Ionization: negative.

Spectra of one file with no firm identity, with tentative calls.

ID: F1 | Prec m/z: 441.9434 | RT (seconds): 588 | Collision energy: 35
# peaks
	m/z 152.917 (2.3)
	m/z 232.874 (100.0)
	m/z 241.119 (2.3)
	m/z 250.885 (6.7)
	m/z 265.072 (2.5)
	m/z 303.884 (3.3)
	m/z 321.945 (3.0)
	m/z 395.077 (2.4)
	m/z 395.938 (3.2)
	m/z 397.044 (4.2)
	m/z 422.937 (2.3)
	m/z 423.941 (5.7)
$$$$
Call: Likely inorganic or metal-containing ion. Estimated probability 0.65.

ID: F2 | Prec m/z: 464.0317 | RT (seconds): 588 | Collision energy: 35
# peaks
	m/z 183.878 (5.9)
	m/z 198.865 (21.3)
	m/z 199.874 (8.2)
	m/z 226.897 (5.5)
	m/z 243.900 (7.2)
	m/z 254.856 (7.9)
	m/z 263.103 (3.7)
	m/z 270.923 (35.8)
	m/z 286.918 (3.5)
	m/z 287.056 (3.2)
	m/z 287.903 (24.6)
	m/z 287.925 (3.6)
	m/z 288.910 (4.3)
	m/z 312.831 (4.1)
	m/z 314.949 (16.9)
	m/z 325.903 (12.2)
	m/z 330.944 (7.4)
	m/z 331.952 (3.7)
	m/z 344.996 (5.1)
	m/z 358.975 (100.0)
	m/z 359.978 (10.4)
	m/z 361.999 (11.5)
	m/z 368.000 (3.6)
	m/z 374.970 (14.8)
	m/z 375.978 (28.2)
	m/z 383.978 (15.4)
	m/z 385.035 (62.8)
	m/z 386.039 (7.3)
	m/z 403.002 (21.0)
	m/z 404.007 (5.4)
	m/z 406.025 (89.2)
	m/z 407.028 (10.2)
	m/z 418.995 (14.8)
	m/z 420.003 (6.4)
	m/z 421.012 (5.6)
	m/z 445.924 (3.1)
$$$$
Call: Likely inorganic or metal-containing ion. Estimated probability 0.65.

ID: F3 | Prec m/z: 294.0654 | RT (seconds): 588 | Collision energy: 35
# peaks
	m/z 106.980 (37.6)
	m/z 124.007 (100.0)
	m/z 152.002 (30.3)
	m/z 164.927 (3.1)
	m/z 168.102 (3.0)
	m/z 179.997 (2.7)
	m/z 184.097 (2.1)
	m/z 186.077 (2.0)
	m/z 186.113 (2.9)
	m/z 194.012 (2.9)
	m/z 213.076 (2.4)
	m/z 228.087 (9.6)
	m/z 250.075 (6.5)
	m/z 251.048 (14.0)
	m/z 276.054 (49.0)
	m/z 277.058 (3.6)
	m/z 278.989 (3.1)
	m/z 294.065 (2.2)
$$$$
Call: Ion formula probably C10H16NO7S-. Estimated probability 0.71.
Assigned peaks: 106.980 = C2H3O3S-; 124.007 = C2H6NO3S-; 152.002 = C3H6NO4S-; 228.087 = C10H14NO5- (loss of H2O2S); 250.075 = C9H16NO5S- (loss of CO2); 276.054 = C10H14NO6S- (loss of H2O); 294.065 = C10H16NO7S- precursor

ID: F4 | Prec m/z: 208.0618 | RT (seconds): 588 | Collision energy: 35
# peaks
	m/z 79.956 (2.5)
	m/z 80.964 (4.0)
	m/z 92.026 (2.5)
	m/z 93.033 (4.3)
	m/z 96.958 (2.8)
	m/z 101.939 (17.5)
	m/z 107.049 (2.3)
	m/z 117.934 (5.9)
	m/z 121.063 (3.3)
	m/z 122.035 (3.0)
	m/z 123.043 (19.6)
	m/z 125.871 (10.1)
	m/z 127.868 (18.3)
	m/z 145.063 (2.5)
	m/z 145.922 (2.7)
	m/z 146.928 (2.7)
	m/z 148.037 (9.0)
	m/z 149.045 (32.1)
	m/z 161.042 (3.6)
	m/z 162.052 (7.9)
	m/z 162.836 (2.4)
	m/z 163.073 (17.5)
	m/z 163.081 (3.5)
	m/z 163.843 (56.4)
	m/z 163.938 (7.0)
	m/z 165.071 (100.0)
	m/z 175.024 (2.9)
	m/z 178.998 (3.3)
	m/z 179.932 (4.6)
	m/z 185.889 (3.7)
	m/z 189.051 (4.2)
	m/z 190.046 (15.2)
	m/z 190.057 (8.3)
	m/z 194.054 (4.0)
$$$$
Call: The ion is C10H10NO4-. A better scan would help confirm this. Much of the strong signal is not assigned to this ion.

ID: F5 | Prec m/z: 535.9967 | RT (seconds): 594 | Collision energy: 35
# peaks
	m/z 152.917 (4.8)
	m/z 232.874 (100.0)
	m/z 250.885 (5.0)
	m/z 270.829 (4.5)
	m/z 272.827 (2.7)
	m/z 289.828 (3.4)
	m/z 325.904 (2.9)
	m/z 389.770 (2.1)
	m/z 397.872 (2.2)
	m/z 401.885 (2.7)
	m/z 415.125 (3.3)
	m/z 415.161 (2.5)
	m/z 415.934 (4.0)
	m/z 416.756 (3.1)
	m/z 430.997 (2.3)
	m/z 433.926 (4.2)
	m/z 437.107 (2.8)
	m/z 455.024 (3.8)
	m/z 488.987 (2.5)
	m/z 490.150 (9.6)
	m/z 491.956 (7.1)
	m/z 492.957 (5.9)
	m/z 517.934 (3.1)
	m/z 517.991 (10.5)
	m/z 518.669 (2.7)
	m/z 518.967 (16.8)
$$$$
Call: Likely inorganic or metal-containing ion. Estimated probability 0.80.

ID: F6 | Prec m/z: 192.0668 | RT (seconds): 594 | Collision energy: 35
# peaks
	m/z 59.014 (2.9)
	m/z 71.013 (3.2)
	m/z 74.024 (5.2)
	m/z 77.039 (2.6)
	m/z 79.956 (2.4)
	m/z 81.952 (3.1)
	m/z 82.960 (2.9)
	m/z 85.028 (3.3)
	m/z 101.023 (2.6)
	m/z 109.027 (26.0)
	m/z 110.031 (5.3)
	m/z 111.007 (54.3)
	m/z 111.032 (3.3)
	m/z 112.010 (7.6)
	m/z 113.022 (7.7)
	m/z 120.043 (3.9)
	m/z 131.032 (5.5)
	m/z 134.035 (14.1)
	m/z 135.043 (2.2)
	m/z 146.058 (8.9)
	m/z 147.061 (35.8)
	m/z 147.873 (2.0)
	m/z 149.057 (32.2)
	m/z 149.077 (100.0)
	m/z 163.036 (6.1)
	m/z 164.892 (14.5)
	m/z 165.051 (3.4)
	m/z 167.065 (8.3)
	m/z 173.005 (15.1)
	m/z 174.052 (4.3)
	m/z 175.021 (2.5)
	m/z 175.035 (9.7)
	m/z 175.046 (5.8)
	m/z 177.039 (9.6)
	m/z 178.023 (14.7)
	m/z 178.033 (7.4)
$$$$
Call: Ion formula probably C10H10NO3-. A better scan would help confirm this. Much of the strong signal is not assigned to this ion.

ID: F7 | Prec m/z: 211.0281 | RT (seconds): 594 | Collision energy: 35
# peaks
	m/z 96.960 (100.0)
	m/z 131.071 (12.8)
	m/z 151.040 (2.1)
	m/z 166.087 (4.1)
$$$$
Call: Likely inorganic or metal-containing ion. Estimated probability 0.80.

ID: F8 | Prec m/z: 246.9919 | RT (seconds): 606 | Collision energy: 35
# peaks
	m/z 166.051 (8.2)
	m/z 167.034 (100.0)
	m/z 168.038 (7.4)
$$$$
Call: Likely vanillic acid sulfateacid lactone, COc1cc(C(=O)O)ccc1OS(=O)(=O)O or a close isomer (C8H8O7S, [M-H]-). Estimated probability 0.75.
Assigned peaks: 167.034 = C8H7O4- (loss of SO3)
Structure candidates for C8H8O7S [M-H]-, most likely first: vanillic acid sulfateacid lactone, COc1cc(C(=O)O)ccc1OS(=O)(=O)O: 0.44; 4-methoxy-3-(sulfooxy)benzoic acid, COc1ccc(C(=O)O)cc1OS(=O)(=O)O: 0.10; not listed: 0.46

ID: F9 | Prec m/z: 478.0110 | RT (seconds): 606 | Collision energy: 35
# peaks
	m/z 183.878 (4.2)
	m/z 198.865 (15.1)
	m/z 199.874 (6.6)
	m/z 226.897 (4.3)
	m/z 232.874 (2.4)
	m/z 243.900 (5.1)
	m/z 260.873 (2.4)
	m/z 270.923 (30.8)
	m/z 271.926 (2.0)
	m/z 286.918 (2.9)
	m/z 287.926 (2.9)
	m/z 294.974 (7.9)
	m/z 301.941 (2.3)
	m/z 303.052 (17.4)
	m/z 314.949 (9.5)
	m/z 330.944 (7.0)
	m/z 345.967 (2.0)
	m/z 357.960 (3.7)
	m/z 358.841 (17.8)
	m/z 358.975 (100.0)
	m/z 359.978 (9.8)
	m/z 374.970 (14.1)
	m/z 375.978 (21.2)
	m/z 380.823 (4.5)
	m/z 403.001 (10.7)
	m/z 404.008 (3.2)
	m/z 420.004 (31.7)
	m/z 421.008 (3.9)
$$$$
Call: Likely inorganic or metal-containing ion. Estimated probability 0.65.

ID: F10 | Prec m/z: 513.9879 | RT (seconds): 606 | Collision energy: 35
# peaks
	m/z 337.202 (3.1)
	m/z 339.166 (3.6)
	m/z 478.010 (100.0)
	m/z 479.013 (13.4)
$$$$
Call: [M-H]- of C20H13Cl2F2N3O5S; best candidate, uncertain: Oglemilast, CS(=O)(=O)Nc1ccc2oc3c(OC(F)F)ccc(C(=O)Nc4c(Cl)cncc4Cl)c3c2c1. Estimated probability 0.64.
Assigned peaks: 478.010 = C20H11ClF2N3O5S- (loss of HCl)
Structure candidates for C20H13Cl2F2N3O5S [M-H]-, most likely first: Oglemilast, CS(=O)(=O)Nc1ccc2oc3c(OC(F)F)ccc(C(=O)Nc4c(Cl)cncc4Cl)c3c2c1: 0.64; not listed: 0.36

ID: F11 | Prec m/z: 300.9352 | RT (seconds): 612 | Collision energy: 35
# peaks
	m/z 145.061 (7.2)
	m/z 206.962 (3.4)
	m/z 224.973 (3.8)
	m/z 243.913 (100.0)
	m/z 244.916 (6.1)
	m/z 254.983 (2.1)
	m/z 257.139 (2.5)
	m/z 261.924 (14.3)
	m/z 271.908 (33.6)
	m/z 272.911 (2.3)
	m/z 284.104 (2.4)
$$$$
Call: Likely inorganic or metal-containing ion. Estimated probability 0.65.

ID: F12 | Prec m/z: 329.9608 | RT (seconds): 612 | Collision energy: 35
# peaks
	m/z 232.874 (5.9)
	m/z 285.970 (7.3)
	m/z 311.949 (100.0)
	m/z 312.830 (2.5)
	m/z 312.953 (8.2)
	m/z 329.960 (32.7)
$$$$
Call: Likely inorganic or metal-containing ion. Estimated probability 0.65.

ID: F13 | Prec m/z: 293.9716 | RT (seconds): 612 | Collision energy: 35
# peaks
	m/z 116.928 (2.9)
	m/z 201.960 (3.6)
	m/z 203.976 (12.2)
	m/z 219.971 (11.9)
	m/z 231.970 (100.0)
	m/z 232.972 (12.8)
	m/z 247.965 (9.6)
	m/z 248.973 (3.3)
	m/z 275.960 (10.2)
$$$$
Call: Ion formula probably C7H11Cl3NO5-. Estimated probability 0.61.
Assigned peaks: 203.976 = C5H9Cl3NO- (loss of C2H2O4); 219.971 = C5H9Cl3NO2- (loss of C2H2O3); 231.970 = C6H9Cl3NO2- (loss of CH2O3); 247.965 = C6H9Cl3NO3- (loss of CH2O2); 275.960 = C7H9Cl3NO4- (loss of H2O)

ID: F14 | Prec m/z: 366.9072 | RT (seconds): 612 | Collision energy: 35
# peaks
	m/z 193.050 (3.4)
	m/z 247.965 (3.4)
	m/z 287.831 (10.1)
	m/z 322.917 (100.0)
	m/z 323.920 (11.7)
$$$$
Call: Likely inorganic or metal-containing ion. Estimated probability 0.65.

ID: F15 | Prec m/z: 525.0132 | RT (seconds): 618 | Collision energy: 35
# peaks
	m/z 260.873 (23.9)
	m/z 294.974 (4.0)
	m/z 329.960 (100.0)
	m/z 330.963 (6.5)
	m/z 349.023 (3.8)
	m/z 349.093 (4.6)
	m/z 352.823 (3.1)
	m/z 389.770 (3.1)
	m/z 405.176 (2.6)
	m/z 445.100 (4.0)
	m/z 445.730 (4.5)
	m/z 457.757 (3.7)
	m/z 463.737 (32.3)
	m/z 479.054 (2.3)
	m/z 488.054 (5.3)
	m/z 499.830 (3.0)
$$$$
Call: Likely inorganic or metal-containing ion. Estimated probability 0.80.
